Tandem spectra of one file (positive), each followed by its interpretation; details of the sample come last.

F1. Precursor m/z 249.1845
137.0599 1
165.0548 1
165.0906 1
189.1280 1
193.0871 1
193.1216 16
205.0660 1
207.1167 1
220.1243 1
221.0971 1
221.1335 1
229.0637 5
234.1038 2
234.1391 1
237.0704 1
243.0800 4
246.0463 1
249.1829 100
C16H25O2+; most likely C16H24O2 as [M+H]+. No structure assigned. Confidence 0.71. Eluted at 9.4 min.
Possible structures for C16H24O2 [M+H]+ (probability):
- 3',5'-Bis(tert-butyl)-4'-hydroxyacetophenone, CC(=O)c1cc(C(C)(C)C)c(O)c(C(C)(C)C)c1: 14%
- none of these: 86%
Annotated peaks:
- 249.1829 = precursor
- 193.1216 = C12H17O2+
- 165.0906 = C10H13O2+
- 137.0599 = C8H9O2+

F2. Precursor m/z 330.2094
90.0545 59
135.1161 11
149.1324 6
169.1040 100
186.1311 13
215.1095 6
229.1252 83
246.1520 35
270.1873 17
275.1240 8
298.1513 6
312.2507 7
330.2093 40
C17H32NO3S+; most likely C17H31NO3S as [M+H]+. No structure assigned. Class: Carboxylic acids and derivatives. Confidence 0.90. Eluted at 9.6 min.
Annotated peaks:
- 330.2093 = precursor
- 270.1873 = C15H28NOS+
- 246.1520 = C12H24NO2S+
- 229.1252 = C12H21O2S+
- 215.1095 = C11H19O2S+
- 186.1311 = C10H20NS+
- 169.1040 = C10H17S+
- 149.1324 = C11H17+
- 135.1161 = C10H15+
- 90.0545 = C3H8NO2+

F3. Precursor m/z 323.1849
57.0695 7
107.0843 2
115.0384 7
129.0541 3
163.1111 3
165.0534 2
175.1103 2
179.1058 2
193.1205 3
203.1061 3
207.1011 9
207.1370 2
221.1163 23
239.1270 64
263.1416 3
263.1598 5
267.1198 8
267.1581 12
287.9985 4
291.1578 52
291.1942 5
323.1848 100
Tentative composition C18H27O5+. Confidence 0.84. Eluted at 9.7 min.
Possible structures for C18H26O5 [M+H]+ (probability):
- COC(=O)CCCC=CCC1=CC(OC2CCCCO2)CC1=O: 19%
- COC(=O)CCCCCCC1=CC(OC2CCCCO2)=CC1=O: 10%
- none of these: 71%
Annotated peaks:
- 323.1848 = precursor
- 291.1578 = C17H23O4+
- 267.1581 = C15H23O4+
- 239.1270 = C13H19O4+
- 221.1163 = C13H17O3+
- 207.1011 = C12H15O3+
- 203.1061 = C13H15O2+
- 193.1205 = C12H17O2+
- 163.1111 = C11H15O+
- 129.0541 = C6H9O3+
- 115.0384 = C5H7O3+
- 57.0695 = C4H9+

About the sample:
Source given for the study: environmental samples
Instrument: LTQ Orbitrap Elite
Material: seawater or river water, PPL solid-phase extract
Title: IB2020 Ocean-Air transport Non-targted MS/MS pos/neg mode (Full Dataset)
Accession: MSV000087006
